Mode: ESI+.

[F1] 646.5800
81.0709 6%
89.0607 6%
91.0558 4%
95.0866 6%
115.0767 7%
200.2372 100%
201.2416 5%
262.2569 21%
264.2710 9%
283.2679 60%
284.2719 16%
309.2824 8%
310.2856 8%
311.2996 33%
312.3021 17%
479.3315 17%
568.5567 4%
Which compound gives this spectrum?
Small ions: 95.0866 C7H11+, 89.0607 C4H9O2+, 81.0709 C6H9+. Retention 7.2 min.

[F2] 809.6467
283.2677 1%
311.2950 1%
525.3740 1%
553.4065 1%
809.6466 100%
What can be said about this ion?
Tentative composition C46H90NaO9+. Another ion of the same compound would help confirm this. Retention 7.2 min.

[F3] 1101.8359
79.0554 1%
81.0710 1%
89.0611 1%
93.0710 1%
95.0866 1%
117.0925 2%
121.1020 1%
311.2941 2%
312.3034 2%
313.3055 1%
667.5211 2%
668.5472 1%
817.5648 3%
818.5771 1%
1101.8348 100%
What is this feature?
Small ions: 95.0866 C7H11+. Retention 7.2 min.

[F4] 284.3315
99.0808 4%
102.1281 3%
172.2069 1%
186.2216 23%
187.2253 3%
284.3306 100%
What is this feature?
Tentative composition C19H42N+. (p = 0.77). Retention 7.2 min.
Assigned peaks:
102.1281 = C6H16N+
172.2069 = C11H26N+
186.2216 = C12H28N+ (C7H14 lost)
284.3306 = C19H42N+ (precursor)

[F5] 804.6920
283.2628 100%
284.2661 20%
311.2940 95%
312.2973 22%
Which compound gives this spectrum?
Likely CCCCCCCCCCCCCCCCCC(=O)OCCOCCOCCOCCOCCOCCOC(=O)CCCCCCCCCCCCCCC or a close isomer (C46H90O9, [M+NH4]+). (p = 0.73). Retention 7.3 min.
Ranked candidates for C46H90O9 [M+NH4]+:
CCCCCCCCCCCCCCCCCC(=O)OCCOCCOCCOCCOCCOCCOC(=O)CCCCCCCCCCCCCCC, p=73%
other, p=27%
Assigned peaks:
283.2628 = C18H35O2+
311.2940 = C20H39O2+

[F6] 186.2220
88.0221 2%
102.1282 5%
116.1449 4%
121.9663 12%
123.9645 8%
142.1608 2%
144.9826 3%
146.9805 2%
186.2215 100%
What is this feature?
Tentative composition C12H28N+. May be an in-source fragment. Retention 7.3 min.

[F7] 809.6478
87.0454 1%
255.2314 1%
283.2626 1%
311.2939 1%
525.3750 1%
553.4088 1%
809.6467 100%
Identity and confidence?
Tentatively CCCCCCCCCCCCCCCCCC(=O)OCCOCCOCCOCCOCCOCCOC(=O)CCCCCCCCCCCCCCC or a related isomer (C46H90O9, [M+Na]+). Another ion of the same compound would help confirm this. (p = 0.69). Retention 7.3 min.
Assigned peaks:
255.2314 = C16H31O2+
283.2626 = C18H35O2+
311.2939 = C20H39O2+
525.3750 = C28H54NaO7+
553.4088 = C30H58NaO7+
809.6467 = C46H90NaO9+ (precursor)

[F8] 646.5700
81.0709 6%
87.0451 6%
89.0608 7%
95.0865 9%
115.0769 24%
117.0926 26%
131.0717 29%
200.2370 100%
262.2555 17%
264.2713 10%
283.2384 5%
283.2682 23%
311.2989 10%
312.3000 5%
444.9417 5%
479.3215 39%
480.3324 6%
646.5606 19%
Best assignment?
Small ions: 95.0865 C7H11+, 87.0451 C4H7O2+, 81.0709 C6H9+. Retention 7.3 min.

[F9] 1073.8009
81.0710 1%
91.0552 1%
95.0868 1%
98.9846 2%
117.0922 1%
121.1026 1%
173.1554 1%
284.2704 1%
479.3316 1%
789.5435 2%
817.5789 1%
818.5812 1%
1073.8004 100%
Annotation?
Tentative composition C58H114NaO15+. This scan alone may not settle the call. Retention 7.4 min.

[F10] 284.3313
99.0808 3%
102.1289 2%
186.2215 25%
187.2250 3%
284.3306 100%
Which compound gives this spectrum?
Tentative composition C19H42N+. (p = 0.77). Retention 7.4 min.
Assigned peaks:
102.1289 = C6H16N+
186.2215 = C12H28N+ (C7H14 lost)
284.3306 = C19H42N+ (precursor)

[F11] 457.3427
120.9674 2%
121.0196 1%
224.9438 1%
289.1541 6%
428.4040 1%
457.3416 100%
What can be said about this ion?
Tentative composition C24H51NaO4P+. This scan alone may not settle the call. (p = 0.65). Retention 7.4 min.
Ranked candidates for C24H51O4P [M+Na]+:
didodecyl hydrogen phosphate, CCCCCCCCCCCCOP(=O)(O)OCCCCCCCCCCCC, p=24%
Tris(2-ethylhexyl)phosphate, CCCCC(CC)COP(=O)(OCC(CC)CCCC)OCC(CC)CCCC, p=6%
tetracosyl dihydrogen phosphate, CCCCCCCCCCCCCCCCCCCCCCCCOP(=O)(O)O, p=4%
other, p=66%
Assigned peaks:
289.1541 = C12H27NaO4P+
457.3416 = C24H51NaO4P+ (precursor)

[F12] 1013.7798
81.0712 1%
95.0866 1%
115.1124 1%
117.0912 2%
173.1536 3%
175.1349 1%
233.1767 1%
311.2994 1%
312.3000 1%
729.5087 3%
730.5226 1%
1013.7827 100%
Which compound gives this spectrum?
Small ions: 115.1124 C7H15O+, 95.0866 C7H11+. Retention 7.4 min.

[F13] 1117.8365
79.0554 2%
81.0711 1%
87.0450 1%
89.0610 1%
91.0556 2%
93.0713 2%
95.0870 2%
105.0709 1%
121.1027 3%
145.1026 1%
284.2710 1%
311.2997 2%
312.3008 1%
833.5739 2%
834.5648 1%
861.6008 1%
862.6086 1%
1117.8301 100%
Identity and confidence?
Small ions: 105.0709 C8H9+, 87.0450 C4H7O2+. Retention 7.4 min.

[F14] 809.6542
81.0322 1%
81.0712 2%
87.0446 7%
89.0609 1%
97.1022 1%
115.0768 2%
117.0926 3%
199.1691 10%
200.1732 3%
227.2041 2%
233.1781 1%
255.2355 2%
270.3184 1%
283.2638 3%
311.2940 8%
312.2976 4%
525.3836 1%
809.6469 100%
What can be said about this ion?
Small ions: 97.1022 C7H13+, 87.0446 C4H7O2+. Retention 7.4 min.

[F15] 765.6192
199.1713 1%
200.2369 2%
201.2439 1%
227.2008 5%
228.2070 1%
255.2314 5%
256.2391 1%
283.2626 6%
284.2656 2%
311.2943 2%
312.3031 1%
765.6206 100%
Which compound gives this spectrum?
Tentatively CCCCCCCCCCCCCCCCCC(=O)OCCOCCOCCOCCOCCOC(=O)CCCCCCCCCCCCCCC or a related isomer (C44H86O8, [M+Na]+). Another ion of the same compound would help confirm this. (p = 0.67). Retention 7.4 min.
Assigned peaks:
227.2008 = C14H27O2+
255.2314 = C16H31O2+
283.2626 = C18H35O2+
311.2943 = C20H39O2+
765.6206 = C44H86NaO8+ (precursor)

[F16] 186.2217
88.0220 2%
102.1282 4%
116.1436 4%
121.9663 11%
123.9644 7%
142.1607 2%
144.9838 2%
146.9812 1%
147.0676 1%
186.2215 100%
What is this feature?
Tentative composition C12H28N+. May be an in-source fragment. Retention 7.4 min.

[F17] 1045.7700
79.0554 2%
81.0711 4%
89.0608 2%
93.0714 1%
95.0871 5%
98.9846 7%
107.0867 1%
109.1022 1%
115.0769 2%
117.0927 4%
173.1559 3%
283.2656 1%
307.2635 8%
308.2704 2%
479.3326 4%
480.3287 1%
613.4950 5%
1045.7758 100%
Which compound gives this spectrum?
Small ions: 109.1022 C8H13+. Retention 7.4 min.

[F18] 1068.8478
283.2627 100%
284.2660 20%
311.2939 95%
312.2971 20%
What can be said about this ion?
Likely CCCCCCCCCCCCCCCCCC(=O)OCCOCCOCCOCCOCCOCCOCCOCCOCCOCCOCCOCCOC(=O)CCCCCCCCCCCCCCC or a close isomer (C58H114O15, [M+NH4]+). (p = 0.74). Retention 7.4 min.
Ranked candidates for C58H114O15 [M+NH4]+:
CCCCCCCCCCCCCCCCCC(=O)OCCOCCOCCOCCOCCOCCOCCOCCOCCOCCOCCOCCOC(=O)CCCCCCCCCCCCCCC, p=74%
other, p=26%
Assigned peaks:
283.2627 = C18H35O2+
311.2939 = C20H39O2+

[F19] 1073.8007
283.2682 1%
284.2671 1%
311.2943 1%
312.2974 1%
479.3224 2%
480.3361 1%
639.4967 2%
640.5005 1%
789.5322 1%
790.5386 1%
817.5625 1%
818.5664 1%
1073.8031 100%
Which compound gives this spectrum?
Tentative composition C58H114NaO15+. This scan alone may not settle the call. Retention 7.4 min.

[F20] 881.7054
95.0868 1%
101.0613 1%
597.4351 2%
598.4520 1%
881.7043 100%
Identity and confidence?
Tentative composition C50H98NaO10+. This scan alone may not settle the call. (p = 0.67). Retention 7.5 min.
Ranked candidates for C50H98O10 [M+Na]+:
CCCCCCCCCCCCCCCCCC(=O)OCCOCCOCCOCCOCCOCCOCCOC(=O)CCCCCCCCCCCCCCCCC, p=26%
CCCCCCCCCCCCCCCCCC(=O)OCC(COCCOCCOCCOCCOCCOC)OC(=O)CCCCCCCCCCCCCCCCC, p=7%
other, p=67%
Assigned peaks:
597.4351 = C32H62NaO8+
881.7043 = C50H98NaO10+ (precursor)

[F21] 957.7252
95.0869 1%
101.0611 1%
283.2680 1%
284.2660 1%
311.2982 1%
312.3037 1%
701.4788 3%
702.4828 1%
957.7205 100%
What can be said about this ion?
Tentative composition C52H102NaO13+. Another ion of the same compound would help confirm this. Retention 7.5 min.

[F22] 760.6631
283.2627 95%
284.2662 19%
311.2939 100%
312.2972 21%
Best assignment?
Likely CCCCCCCCCCCCCCCCCC(=O)OCCOCCOCCOCCOCCOC(=O)CCCCCCCCCCCCCCC or a close isomer (C44H86O8, [M+NH4]+). Class: Glycerolipids. (p = 0.78). Retention 7.5 min.
Ranked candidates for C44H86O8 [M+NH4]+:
CCCCCCCCCCCCCCCCCC(=O)OCCOCCOCCOCCOCCOC(=O)CCCCCCCCCCCCCCC, p=78%
other, p=22%
Assigned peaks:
283.2627 = C18H35O2+
311.2939 = C20H39O2+

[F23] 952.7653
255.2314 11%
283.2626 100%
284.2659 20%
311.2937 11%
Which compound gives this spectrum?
Ion C52H106NO13+, likely [M+NH4]+ of C52H102O13; structure open. (p = 0.80). Retention 7.5 min.
Ranked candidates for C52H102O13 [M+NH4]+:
CCCCCCCCCCCCCCCC(=O)OCCOCCOCCOCCOCCOCCOCCOCCOCCOCCOC(=O)CCCCCCCCCCCCCCC, p=45%
CCCCCCCCCCCCCCCCCC(=O)OCCOCCOCCOCCOCCOCCOCCOCCOCCOCCOC(=O)CCCCCCCCCCCCC (in silico), p=6%
other, p=49%
Assigned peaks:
255.2314 = C16H31O2+
283.2626 = C18H35O2+
311.2937 = C20H39O2+

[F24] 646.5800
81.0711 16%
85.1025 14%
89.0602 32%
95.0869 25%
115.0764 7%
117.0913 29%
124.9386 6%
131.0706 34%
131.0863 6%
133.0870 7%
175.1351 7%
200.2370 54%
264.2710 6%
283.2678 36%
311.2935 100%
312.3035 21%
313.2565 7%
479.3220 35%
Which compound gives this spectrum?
Small ions: 131.0863 C10H11+, 131.0706 C6H11O3+, 117.0913 C6H13O2+, 115.0764 C6H11O2+, 89.0602 C4H9O2+. Retention 7.5 min.

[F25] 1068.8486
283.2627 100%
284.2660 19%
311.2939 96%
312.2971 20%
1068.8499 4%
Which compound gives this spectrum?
Likely CCCCCCCCCCCCCCCCCC(=O)OCCOCCOCCOCCOCCOCCOCCOCCOCCOCCOCCOCCOC(=O)CCCCCCCCCCCCCCC or a close isomer (C58H114O15, [M+NH4]+). (p = 0.74). Retention 7.5 min.
Ranked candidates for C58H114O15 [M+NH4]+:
CCCCCCCCCCCCCCCCCC(=O)OCCOCCOCCOCCOCCOCCOCCOCCOCCOCCOCCOCCOC(=O)CCCCCCCCCCCCCCC, p=74%
other, p=26%
Assigned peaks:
283.2627 = C18H35O2+
311.2939 = C20H39O2+
1068.8499 = C58H118NO15+ (precursor)

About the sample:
Organism or sample type: Homo sapiens
Acquired on: Q Exactive
Preparation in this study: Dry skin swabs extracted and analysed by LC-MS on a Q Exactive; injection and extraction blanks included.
Material: skin swab, left hip (dry swab)
Clinical group: post rupture
Time: 14 days since placement
Project: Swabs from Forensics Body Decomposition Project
Keywords: Corpse, Swab, Decomposition
Accession: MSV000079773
